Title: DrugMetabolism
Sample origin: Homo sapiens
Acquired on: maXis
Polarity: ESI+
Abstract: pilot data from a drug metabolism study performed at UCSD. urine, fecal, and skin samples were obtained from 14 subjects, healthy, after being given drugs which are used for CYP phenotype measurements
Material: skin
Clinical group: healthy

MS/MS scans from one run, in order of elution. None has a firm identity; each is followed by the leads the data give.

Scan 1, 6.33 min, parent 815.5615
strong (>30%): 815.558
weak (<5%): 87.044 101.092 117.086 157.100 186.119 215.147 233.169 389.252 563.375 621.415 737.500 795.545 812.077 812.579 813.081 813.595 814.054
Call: Ion formula probably C46H81NaO8P+. Another ion of the same compound would help confirm this.

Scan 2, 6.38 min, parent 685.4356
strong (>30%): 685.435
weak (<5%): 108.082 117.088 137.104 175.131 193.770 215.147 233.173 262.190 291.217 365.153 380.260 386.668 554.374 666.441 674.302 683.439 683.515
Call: The ion is C42H63NaO4P+. Another ion of the same compound would help confirm this.

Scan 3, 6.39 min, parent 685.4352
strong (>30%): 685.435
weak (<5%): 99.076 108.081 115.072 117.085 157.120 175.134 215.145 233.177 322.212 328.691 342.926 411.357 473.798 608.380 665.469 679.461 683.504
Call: The ion is C42H63NaO4P+. Another ion of the same compound would help confirm this.

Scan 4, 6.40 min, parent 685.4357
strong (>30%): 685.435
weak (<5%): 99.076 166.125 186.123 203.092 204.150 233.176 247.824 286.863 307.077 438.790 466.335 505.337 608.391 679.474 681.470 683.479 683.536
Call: The ion is C42H63NaO4P+. Another ion of the same compound would help confirm this.

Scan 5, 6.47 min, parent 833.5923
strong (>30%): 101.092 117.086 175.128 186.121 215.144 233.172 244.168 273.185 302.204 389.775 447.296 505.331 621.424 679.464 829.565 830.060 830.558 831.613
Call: Ion formula probably C48H83NO8P+. What was isolated is the M+1 isotope of that ion.

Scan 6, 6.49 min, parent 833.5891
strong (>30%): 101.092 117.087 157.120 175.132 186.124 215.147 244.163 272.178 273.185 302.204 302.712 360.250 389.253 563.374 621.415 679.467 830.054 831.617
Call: Tentatively the lipid PC 40:7 (C48H82NO8P, [M+H]+). What was isolated is the M+1 isotope of that ion.

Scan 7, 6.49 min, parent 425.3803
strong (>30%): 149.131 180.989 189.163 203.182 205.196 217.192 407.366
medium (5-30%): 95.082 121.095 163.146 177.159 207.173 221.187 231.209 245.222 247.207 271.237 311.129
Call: Ion formula probably C30H49O+.

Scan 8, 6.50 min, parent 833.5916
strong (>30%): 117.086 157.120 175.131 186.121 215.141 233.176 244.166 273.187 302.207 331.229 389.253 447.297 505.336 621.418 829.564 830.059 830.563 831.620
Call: Ion formula probably C48H83NO8P+. What was isolated is the M+1 isotope of that ion.

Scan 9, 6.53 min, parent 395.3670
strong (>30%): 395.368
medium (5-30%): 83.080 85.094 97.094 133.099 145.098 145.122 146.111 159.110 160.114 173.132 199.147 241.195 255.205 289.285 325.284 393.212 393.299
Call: Ion formula probably C29H47+. A better scan would help confirm this.

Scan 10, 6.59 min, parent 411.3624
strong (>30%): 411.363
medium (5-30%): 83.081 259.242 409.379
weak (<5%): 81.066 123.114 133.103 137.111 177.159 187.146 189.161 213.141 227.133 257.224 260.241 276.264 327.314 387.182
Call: Ion formula probably C29H47O+. May be an in-source fragment.

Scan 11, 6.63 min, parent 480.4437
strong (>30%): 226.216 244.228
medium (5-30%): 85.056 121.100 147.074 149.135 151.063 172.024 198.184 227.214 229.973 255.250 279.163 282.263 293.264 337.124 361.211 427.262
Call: The ion is C30H58NO3+. A better scan would help confirm this.
Annotated peaks: 244.228 C14H30NO2+ | 226.216 C14H28NO+ | 198.184 C12H24NO+ | 121.100 C9H13+

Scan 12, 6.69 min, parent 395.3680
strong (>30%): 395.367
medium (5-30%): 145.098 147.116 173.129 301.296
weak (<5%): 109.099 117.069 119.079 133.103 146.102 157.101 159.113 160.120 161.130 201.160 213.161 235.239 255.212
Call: Ion formula probably C29H47+.

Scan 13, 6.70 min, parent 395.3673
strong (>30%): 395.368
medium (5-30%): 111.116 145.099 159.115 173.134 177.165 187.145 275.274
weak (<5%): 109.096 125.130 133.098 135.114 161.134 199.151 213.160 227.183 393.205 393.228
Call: Ion formula probably C29H47+.

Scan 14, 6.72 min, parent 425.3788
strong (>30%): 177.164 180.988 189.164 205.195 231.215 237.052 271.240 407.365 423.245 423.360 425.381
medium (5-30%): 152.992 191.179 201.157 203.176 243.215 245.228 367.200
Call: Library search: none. No confident formula. Losses from the precursor: H2O to 407.365.

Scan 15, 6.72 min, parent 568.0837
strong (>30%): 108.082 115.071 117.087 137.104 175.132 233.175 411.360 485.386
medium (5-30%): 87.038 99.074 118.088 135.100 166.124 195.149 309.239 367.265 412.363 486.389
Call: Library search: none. No confident formula. Low-mass fragments fit 135.100 C6H15O3+, 108.082 C7H10N+.

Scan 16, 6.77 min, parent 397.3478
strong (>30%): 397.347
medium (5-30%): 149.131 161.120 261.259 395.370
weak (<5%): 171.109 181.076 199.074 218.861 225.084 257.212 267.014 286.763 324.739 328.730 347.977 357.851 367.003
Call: Ion formula probably C28H45O+. A better scan would help confirm this.

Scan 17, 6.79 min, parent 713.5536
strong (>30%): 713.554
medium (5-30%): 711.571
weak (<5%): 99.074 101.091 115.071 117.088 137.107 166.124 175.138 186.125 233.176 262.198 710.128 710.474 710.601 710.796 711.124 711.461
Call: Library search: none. No confident formula. Low-mass fragments fit 137.107 C8H13N2+.

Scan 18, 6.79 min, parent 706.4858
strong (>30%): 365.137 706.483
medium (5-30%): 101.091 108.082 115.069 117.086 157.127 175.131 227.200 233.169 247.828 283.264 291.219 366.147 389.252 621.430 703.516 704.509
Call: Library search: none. No confident formula. Low-mass fragments fit 108.082 C7H10N+.

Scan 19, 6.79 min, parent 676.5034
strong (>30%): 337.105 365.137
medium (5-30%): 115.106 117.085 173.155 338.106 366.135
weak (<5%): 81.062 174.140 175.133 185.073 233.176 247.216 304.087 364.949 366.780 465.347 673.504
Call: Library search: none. Candidate ion formulas, none certain: C40H71NO5P+ 0.11. Low-mass fragments fit 173.155 C10H21O2+.

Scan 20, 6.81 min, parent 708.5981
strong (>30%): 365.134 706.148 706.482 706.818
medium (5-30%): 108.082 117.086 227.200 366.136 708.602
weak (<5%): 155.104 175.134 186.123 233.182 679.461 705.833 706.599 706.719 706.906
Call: Ion formula probably C39H82NO9+. Much of the strong signal is not assigned to this ion.

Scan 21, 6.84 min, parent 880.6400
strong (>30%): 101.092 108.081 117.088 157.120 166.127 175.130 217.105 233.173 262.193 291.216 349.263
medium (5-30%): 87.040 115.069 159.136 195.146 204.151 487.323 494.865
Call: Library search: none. No confident formula. Low-mass fragments fit 108.081 C7H10N+.

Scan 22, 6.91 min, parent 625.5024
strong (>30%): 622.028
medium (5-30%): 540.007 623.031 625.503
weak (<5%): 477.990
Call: Ion formula probably C35H70NaO7+. Another ion of the same compound would help confirm this. Much of the strong signal is not assigned to this ion.

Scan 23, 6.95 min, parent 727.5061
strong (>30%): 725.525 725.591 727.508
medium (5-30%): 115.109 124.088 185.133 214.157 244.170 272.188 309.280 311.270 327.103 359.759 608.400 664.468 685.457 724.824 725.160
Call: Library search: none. No confident formula. Losses from the precursor: C3H6 to 685.457.

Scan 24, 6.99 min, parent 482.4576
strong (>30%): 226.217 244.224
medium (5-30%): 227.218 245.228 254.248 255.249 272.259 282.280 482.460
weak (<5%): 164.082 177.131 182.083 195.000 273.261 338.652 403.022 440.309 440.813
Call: Ion formula probably C30H60NO3+.
Annotated peaks: 482.460 C30H60NO3+ precursor | 282.280 C18H36NO+ | 272.259 C16H34NO2+ | 254.248 C16H32NO+ | 244.224 C14H30NO2+ | 226.217 C14H28NO+
Chance of each structure for C30H59NO3 [M+H]+: CCCCCCCCCCCCCCCC(=O)OCCNC(=O)CCCCCCCCCCC (in silico), p=14% | not listed, p=86%

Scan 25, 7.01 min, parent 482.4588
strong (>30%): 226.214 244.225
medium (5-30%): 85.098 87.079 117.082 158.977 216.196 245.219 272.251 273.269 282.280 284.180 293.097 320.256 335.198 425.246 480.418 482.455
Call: C30H60NO3+; most likely C30H59NO3 as [M+H]+. No structure assigned. Likely class: Fatty Acyls. A better scan would help confirm this.
Annotated peaks: 482.455 C30H60NO3+ precursor | 282.280 C18H36NO+ | 244.225 C14H30NO2+ | 226.214 C14H28NO+ | 216.196 C12H26NO2+ | 87.079 C5H11O+
